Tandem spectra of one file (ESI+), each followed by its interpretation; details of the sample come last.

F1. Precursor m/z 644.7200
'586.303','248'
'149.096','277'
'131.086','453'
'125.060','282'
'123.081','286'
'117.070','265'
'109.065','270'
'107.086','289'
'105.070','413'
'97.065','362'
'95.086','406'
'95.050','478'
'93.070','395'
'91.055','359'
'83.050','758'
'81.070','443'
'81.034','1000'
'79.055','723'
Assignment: Low-mass fragments fit 131.086 C10H11+, 81.070 C6H9+, 79.055 C6H7+. RT 207 s.

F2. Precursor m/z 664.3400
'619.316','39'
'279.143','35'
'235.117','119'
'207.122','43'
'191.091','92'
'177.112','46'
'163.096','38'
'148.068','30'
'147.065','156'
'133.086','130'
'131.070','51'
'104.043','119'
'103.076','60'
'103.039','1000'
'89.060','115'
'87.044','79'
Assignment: Low-mass fragments fit 103.039 C4H7O3+, 89.060 C4H9O2+, 87.044 C4H7O2+. RT 208 s.

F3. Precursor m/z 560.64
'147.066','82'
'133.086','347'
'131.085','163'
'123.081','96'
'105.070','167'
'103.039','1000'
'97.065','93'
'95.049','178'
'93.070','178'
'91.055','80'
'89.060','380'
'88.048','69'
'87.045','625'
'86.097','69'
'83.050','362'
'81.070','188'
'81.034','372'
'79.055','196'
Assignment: Low-mass fragments fit 103.039 C4H7O3+, 89.060 C4H9O2+, 87.045 C4H7O2+. Commonly read as 89.060 (polyethylene glycol unit), though other structures fit. RT 209 s.

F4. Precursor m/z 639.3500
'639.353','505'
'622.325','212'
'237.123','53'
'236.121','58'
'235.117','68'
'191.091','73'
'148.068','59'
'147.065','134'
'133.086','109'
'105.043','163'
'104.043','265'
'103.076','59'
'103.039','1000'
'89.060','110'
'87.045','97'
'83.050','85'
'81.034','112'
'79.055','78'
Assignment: Low-mass fragments fit 103.039 C4H7O3+, 89.060 C4H9O2+, 87.045 C4H7O2+. RT 209 s.

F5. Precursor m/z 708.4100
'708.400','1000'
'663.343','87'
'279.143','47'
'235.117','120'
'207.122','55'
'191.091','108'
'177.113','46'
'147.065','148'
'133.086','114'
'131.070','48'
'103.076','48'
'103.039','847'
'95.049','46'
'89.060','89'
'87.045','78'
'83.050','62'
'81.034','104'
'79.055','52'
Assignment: Low-mass fragments fit 103.039 C4H7O3+, 89.060 C4H9O2+, 87.045 C4H7O2+. RT 210 s.

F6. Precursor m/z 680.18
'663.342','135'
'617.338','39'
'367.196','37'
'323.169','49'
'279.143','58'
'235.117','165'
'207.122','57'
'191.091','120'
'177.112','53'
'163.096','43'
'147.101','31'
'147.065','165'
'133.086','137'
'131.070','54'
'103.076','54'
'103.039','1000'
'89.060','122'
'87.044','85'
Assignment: Low-mass fragments fit 103.039 C4H7O3+, 89.060 C4H9O2+, 87.044 C4H7O2+. RT 210 s.

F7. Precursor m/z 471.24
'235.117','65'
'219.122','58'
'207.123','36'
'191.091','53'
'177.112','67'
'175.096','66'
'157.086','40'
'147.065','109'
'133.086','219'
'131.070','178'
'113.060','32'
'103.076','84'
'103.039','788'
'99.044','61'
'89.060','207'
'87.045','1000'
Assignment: Low-mass fragments fit 103.039 C4H7O3+, 89.060 C4H9O2+, 87.045 C4H7O2+. Commonly read as 89.060 (polyethylene glycol unit), though other structures fit. RT 210 s.

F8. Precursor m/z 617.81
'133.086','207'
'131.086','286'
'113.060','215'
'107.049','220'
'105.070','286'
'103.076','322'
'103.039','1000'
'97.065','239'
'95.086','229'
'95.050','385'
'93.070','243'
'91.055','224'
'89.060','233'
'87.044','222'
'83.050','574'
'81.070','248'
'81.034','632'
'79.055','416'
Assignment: Low-mass fragments fit 105.070 C8H9+, 103.039 C4H7O3+, 79.055 C6H7+. RT 210 s.

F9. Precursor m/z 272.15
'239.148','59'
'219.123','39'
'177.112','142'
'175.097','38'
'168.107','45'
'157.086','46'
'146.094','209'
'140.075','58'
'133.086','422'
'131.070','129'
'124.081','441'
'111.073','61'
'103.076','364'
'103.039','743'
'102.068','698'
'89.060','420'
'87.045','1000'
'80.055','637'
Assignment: Low-mass fragments fit 103.039 C4H7O3+, 89.060 C4H9O2+, 87.045 C4H7O2+. Commonly read as 89.060 (polyethylene glycol unit), though other structures fit. RT 210 s.

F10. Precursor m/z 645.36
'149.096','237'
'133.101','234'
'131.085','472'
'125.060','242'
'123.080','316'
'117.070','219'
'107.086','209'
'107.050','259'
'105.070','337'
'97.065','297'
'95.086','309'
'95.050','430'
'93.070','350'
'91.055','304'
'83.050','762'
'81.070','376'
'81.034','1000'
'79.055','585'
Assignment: Low-mass fragments fit 131.085 C10H11+, 81.070 C6H9+, 79.055 C6H7+. RT 210 s.

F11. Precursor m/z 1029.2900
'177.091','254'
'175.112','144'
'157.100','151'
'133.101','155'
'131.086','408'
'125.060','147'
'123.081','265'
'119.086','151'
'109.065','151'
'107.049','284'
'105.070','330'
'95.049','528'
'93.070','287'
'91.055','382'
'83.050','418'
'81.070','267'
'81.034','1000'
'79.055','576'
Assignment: Low-mass fragments fit 131.086 C10H11+, 83.050 C5H7O+, 79.055 C6H7+. RT 210 s.

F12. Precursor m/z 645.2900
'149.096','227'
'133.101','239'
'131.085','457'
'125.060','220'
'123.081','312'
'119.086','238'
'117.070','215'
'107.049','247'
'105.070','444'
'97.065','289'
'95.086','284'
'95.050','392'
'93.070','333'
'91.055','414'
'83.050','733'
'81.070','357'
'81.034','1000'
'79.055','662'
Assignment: Low-mass fragments fit 131.085 C10H11+, 105.070 C8H9+, 79.055 C6H7+. RT 211 s.

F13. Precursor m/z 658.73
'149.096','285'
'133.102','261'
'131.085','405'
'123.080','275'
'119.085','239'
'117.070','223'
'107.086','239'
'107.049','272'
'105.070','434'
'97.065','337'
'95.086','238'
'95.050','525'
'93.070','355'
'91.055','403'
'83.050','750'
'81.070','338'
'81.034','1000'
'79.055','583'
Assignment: Low-mass fragments fit 131.085 C10H11+, 105.070 C8H9+, 79.055 C6H7+. RT 211 s.

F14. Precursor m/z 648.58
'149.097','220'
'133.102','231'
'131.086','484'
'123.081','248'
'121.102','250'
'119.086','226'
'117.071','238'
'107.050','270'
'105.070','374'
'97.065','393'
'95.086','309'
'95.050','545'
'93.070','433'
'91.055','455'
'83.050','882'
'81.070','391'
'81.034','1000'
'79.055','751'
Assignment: Low-mass fragments fit 131.086 C10H11+, 91.055 C7H7+, 79.055 C6H7+. Commonly read as 91.055 (benzyl or tropylium), though other structures fit. RT 211 s.

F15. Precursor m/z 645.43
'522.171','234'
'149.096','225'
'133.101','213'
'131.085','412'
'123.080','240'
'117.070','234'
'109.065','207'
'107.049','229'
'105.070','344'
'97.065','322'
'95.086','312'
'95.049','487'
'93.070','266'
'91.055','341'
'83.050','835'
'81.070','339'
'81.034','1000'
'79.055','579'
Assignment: Low-mass fragments fit 131.085 C10H11+, 105.070 C8H9+, 79.055 C6H7+. RT 211 s.

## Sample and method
Organism or sample type: Homo sapiens
Mass spectrometer: Q Exactive
Material: feces
Method: Q Exactive
Study: AMG SeedGrant
